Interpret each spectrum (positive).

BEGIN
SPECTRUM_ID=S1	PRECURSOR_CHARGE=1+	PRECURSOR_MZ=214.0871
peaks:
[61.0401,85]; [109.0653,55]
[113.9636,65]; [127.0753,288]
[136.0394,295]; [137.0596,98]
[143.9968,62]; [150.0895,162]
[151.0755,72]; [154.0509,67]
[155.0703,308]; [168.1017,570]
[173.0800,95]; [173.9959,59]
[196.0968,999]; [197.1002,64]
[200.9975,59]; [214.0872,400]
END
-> Neutral losses: C6H6 to 136.0394. Eluted at 1.0 min.

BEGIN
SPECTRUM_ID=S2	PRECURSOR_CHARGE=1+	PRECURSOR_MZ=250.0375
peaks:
[61.0401,148]; [110.0601,83] = C6H8NO+
[112.0214,61] = C5H6NS+; [128.0342,53] = C5H6NO3+
[128.0703,53] = C6H10NO2+; [130.0498,166] = C5H8NO3+
[140.0164,107] = C6H6NOS+; [147.0248,81]
[158.0270,117] = C6H8NO2S+ (loss of C2H4O4); [173.0443,81] = C7H9O5+ (loss of CH3NOS)
[186.0219,999] = C7H8NO3S+ (loss of CH2O2 + H2O); [187.0252,85]
[189.0469,67]; [190.0708,60] = C7H12NO5+ (loss of COS)
[203.0484,166]; [204.0325,345] = C7H10NO4S+ (loss of CH2O2)
[232.0276,52] = C8H10NO5S+ (loss of H2O); [250.0375,186] = C8H12NO6S+ (precursor)
END
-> C8H12NO6S+; most likely C8H11NO6S as [M+H]+. No structure assigned. Class: Carboxylic acids and derivatives. Eluted at 0.4 min.
Structure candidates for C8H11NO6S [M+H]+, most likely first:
- 2-(2-carboxyethyl)-1,3-thiazolidine-2,4-dicarboxylic acid, O=C(O)CCC1(C(=O)O)NC(C(=O)O)CS1: 37%
- none of these: 63%

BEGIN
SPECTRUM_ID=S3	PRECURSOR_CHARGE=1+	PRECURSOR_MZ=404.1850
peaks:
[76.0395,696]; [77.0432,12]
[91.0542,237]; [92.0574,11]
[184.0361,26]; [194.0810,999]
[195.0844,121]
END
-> Ranked ion formulas (unconfirmed): C17H30N3O6S+ (93% of fragment height). Small ions: 91.0542 C7H7+, 76.0395 C2H6NO2+. Eluted at 1.8 min.

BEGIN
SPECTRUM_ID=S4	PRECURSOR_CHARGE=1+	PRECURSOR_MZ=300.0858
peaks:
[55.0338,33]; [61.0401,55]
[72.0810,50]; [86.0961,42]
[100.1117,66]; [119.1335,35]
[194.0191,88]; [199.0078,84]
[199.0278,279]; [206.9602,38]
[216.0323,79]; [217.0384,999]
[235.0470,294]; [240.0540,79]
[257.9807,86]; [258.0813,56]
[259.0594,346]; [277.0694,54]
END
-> Small ions: 100.1117 C6H14N+, 72.0810 C4H10N+. Eluted at 1.6 min.

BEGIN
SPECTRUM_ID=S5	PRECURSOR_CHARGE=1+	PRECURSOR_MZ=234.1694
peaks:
[61.0401,237]; [62.0606,87] = C2H8NO+
[69.0702,226] = C5H9+; [76.0395,66] = C2H6NO2+
[86.0964,110] = C5H12N+; [91.0546,95] = C7H7+
[115.0750,106] = C6H11O2+; [132.1019,105] = C6H14NO2+
[143.8497,58]; [156.1383,570] = C9H18NO+ (loss of C2H6O3)
[174.1486,559] = C9H20NO2+ (loss of C2H4O2); [175.0782,882]
[175.1512,69]; [176.0818,109]
[188.0762,60]; [216.1599,317] = C11H22NO3+ (loss of H2O)
[217.1609,69]; [234.1691,999] = C11H24NO4+ (precursor)
END
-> C11H24NO4+; most likely C11H23NO4 as [M+H]+. No structure assigned. Eluted at 1.6 min.

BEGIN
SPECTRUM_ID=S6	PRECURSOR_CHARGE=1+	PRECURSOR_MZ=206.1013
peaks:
[61.0401,23]; [86.0602,999] = C4H8NO+
[87.0634,61]; [90.0550,56] = C3H8NO2+
[100.0757,25]; [104.0455,22]
[104.0706,22]; [110.0600,31]
[128.0706,136] = C6H10NO2+ (loss of C2H6O3); [129.0657,38]
[142.0864,70] = C7H12NO2+ (loss of CH2O2 + H2O); [146.0811,262] = C6H12NO3+ (loss of C2H4O2)
[147.0253,59]; [147.0473,92]
[166.0503,39]; [170.0812,84] = C8H12NO3+ (loss of 2 H2O)
[188.0918,114] = C8H14NO4+ (loss of H2O); [206.1022,31] = C8H16NO5+ (precursor)
END
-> C8H16NO5+; most likely C8H15NO5 as [M+H]+. No structure assigned. Eluted at 0.4 min.

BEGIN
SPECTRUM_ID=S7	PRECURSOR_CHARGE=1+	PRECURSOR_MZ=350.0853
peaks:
[61.0401,93]; [84.0808,90] = C5H10N+
[105.0334,59] = C7H5O+; [130.0865,69] = C6H12NO2+
[154.0865,92] = C8H12NO2+; [162.0909,318] = C10H12NO+
[172.0968,113] = C8H14NO3+; [174.0525,999] = C8H9NNaO2+
[175.0561,59]; [236.0224,47]
END
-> Tentative composition C14H17NNaO8+. This ion alone may not settle the call. Eluted at 1.4 min.

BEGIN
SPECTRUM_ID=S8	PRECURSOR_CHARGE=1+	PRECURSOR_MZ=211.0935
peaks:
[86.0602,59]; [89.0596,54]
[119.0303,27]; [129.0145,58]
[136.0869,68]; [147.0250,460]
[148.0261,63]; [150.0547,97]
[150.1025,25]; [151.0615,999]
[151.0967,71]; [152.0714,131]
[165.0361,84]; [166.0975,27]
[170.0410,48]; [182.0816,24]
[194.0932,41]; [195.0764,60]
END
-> Small ions: 151.0615 C6H7N4O+, 136.0869 C7H10N3+, 89.0596 C4H9O2+. Eluted at 0.4 min.

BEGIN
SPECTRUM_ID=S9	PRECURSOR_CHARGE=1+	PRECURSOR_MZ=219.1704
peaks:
[61.0401,188]; [70.0655,16]
[76.0761,20]; [114.0549,19]
[116.0452,31]; [132.0655,17]
[136.9962,19]; [144.1020,999] = C7H14NO2+ (loss of C3H9NO)
[145.1055,76]; [158.1175,48] = C8H16NO2+ (loss of C2H7NO)
[158.1540,20]; [159.0514,27]
[161.0520,118]; [170.0364,31]
[179.0180,33]; [179.0625,57]
[197.0290,35]; [219.1701,25] = C10H23N2O3+ (precursor)
END
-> Tentative composition C10H23N2O3+. Eluted at 0.3 min.

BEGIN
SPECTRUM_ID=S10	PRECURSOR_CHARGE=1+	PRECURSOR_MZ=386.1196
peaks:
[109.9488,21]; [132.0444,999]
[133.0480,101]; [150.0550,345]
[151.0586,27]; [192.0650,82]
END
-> Ranked ion formulas (unconfirmed): C15H20N3O9+ (94% of fragment height); C16H24N3O4S2+ (100% of fragment height). The first would be C15H19N3O9 as [M+H]+. Assuming C15H20N3O9+: fragment formulas: 192.0650 C10H10NO3+, 150.0550 C8H8NO2+, 132.0444 C8H6NO+. Eluted at 0.8 min.

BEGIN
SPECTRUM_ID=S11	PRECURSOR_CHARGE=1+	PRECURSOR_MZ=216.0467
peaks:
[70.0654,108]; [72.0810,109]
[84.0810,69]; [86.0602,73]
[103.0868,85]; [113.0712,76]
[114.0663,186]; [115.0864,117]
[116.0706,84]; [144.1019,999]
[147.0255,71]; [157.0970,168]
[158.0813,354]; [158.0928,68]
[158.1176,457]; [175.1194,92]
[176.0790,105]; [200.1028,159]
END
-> Small ions: 116.0706 C5H10NO2+, 86.0602 C4H8NO+. Eluted at 0.3 min.

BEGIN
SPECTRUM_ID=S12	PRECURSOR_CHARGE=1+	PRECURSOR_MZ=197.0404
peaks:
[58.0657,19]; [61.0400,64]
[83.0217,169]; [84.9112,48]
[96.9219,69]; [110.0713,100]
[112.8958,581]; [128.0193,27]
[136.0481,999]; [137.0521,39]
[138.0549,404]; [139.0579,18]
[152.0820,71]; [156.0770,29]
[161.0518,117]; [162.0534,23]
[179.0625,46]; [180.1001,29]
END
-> Unassigned. Eluted at 0.3 min.

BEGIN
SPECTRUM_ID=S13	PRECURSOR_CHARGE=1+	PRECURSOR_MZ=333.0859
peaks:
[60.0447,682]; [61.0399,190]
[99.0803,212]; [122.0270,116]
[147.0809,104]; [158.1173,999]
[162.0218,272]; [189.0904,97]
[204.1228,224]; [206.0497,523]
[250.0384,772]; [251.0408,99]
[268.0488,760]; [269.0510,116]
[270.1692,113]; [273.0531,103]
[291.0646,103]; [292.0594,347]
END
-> Small ions: 158.1173 C8H16NO2+, 99.0803 C6H11O+, 60.0447 C2H6NO+. Eluted at 1.7 min.

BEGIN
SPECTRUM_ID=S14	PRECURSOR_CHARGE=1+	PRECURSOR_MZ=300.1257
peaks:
[58.0654,54] = C3H8N+; [72.0812,999] = C4H10N+
[100.1119,413] = C6H14N+; [118.8783,68]
[153.0551,133] = C8H9O3+; [163.0501,387]
[199.0059,611] = C8H7O4S+; [216.0332,560] = C8H10NO4S+ (loss of C6H12)
[258.0790,536] = C11H16NO4S+ (loss of C3H6); [300.1246,125] = C14H22NO4S+ (precursor)
END
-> [M+H]+ of C14H21NO4S; a weak lead is methyl 4-(dipropylsulfamoyl)benzoate, CCCN(CCC)S(=O)(=O)c1ccc(C(=O)OC)cc1 or something close to it. Eluted at 0.1 min.
Structure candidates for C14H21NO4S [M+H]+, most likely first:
- methyl 4-(dipropylsulfamoyl)benzoate, CCCN(CCC)S(=O)(=O)c1ccc(C(=O)OC)cc1: 39%
- none of these: 61%

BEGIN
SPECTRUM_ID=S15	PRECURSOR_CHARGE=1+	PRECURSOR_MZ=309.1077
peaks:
[61.0399,29]; [84.0446,33]
[120.0443,177] = C7H6NO+; [121.0285,74] = C7H5O2+
[130.0502,193] = C5H8NO3+; [162.0549,999] = C9H8NO2+ from *C(=O)c1ccc(NC(C)=O)cc1
[163.0586,121]; [180.0659,24]
[189.0526,34]; [241.0020,35]
[268.0586,263]; [269.0608,19]
[280.1500,18]
END
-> [M+H]+ of C14H16N2O6, probably 2-[(4-acetamidobenzoyl)amino]pentanedioic acid, CC(=O)Nc1ccc(C(=O)NC(CCC(=O)O)C(=O)O)cc1. Eluted at 1.5 min.
Structure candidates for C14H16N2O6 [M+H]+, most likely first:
- 2-[(4-acetamidobenzoyl)amino]pentanedioic acid, CC(=O)Nc1ccc(C(=O)NC(CCC(=O)O)C(=O)O)cc1: 72%
- none of these: 28%

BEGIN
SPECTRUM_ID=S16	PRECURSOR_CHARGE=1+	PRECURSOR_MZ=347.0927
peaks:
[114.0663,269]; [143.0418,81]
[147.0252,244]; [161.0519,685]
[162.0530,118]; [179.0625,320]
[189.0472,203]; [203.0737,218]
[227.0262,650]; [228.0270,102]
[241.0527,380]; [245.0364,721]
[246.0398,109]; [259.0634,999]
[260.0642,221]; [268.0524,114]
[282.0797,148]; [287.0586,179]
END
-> Small ions: 114.0663 C4H8N3O+. Eluted at 0.3 min.

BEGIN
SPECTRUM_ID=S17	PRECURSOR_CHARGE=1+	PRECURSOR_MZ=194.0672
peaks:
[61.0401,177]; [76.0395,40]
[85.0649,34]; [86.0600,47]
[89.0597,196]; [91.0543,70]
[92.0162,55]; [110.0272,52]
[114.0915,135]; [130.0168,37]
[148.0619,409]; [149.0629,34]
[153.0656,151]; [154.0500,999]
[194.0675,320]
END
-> Neutral losses: CH2O2 to 148.0619. Small ions: 154.0500 C7H8NO3+, 153.0656 C7H9N2O2+, 148.0619 C6H6N5+, 91.0543 C7H7+, 89.0597 C4H9O2+. Eluted at 0.6 min.

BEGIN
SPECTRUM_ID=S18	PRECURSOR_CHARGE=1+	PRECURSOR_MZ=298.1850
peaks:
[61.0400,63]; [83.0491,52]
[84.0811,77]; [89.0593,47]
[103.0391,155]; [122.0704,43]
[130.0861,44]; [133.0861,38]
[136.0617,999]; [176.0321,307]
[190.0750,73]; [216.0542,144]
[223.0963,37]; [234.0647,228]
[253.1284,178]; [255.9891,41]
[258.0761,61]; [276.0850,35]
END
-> Neutral losses: C2H7N to 253.1284. Small ions: 84.0811 C5H10N+, 83.0491 C5H7O+. Eluted at 1.0 min.

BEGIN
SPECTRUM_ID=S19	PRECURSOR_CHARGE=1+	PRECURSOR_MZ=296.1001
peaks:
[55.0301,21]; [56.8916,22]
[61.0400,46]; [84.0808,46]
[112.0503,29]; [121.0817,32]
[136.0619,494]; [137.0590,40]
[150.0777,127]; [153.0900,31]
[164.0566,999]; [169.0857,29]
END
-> Small ions: 164.0566 C6H6N5O+, 150.0777 C6H8N5+, 136.0619 C5H6N5+. Eluted at 0.8 min.

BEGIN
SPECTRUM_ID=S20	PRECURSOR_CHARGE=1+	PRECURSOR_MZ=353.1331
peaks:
[138.0552,11]; [148.0602,13]
[151.0390,36]; [153.0655,10]
[160.0757,999] = C10H10NO+; [161.0794,103]
[177.1021,171] = C10H13N2O+; [178.0490,14]
[179.0341,89] = C9H7O4+; [182.0445,25]
[196.0600,40]; [316.1021,30]
[336.1072,257] = C16H18NO7+ (loss of NH3); [337.1098,42]
[353.1339,105] = C16H21N2O7+ (precursor)
END
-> [M+H]+ of C16H20N2O7; a weak lead is Serotonin glucuronide, NCCc1c[nH]c2ccc(OC3OC(C(=O)O)C(O)C(O)C3O)cc12 or something close to it. Eluted at 0.4 min.
Structure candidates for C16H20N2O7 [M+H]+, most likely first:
- Serotonin glucuronide, NCCc1c[nH]c2ccc(OC3OC(C(=O)O)C(O)C(O)C3O)cc12: 21%
- none of these: 79%

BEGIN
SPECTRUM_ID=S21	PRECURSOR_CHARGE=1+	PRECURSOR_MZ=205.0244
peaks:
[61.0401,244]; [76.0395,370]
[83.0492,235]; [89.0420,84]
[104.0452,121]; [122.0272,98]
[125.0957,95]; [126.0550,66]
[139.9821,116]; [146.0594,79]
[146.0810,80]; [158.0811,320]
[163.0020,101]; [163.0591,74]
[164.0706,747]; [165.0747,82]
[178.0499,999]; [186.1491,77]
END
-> Small ions: 126.0550 C6H8NO2+, 83.0492 C5H7O+. Eluted at 1.7 min.

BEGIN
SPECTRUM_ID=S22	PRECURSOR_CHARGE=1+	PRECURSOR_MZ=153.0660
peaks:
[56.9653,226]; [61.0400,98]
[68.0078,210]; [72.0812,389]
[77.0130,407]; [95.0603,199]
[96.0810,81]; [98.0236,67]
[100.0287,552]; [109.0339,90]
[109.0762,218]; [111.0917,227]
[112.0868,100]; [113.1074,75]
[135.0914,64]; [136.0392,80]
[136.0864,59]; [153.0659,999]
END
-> C7H9N2O2+; most likely C7H8N2O2 as [M+H]+. No structure assigned. Eluted at 0.1 min.

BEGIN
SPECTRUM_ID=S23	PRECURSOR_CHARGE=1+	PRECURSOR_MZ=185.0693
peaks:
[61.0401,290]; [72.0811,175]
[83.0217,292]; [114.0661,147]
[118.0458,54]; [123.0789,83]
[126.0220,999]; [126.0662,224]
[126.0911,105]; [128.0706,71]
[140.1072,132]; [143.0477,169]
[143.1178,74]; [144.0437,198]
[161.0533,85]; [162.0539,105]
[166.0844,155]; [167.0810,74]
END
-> Small ions: 128.0706 C6H10NO2+, 72.0811 C4H10N+. Eluted at 0.3 min.

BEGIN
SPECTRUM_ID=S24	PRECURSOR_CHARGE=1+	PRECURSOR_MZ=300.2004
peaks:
[62.9821,54]; [72.0809,186]
[89.0597,999] = C4H9O2+ from *CCOCCO; [105.0335,181] = C7H5O+
[121.0650,55] = C8H9O+; [133.0859,565] = C6H13O3+ from *CCOCCOCCO
[177.1119,149]; [180.0660,73]
[192.0333,56]; [194.0184,205]
[210.0425,241]; [216.0336,51]
[236.0230,285]; [254.0340,351]
[257.9810,146]; [259.0379,55]
[283.1748,590] = C12H27O7+ (loss of NH3); [284.1785,80]
END
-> [M+NH4]+ of C12H26O7, probably Hexaethylene glycol, OCCOCCOCCOCCOCCOCCO. Class: Organooxygen compounds. Eluted at 1.5 min.
Structure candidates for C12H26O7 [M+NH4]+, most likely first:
- Hexaethylene glycol, OCCOCCOCCOCCOCCOCCO: 78%
- none of these: 22%

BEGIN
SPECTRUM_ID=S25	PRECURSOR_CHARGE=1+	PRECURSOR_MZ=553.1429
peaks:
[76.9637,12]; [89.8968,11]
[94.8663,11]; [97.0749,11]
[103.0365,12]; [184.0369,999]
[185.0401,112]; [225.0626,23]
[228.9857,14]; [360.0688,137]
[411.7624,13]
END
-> Ranked ion formulas (unconfirmed): C25H26N2NaO11+ (75% of fragment height). Eluted at 1.8 min.

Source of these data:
Source: Rattus norvegicus
MS platform: Q Exactive
Preparation in this study: Thermo Q Exactive, C18 reversed-phase UHPLC, positive polarity LC-MS/MS, 5 uL injection.
Material: urine
Method: C18 RP-UHPLC, Q Exactive, positive mode
Keywords: Urine, Plasma, metabolomics
Repository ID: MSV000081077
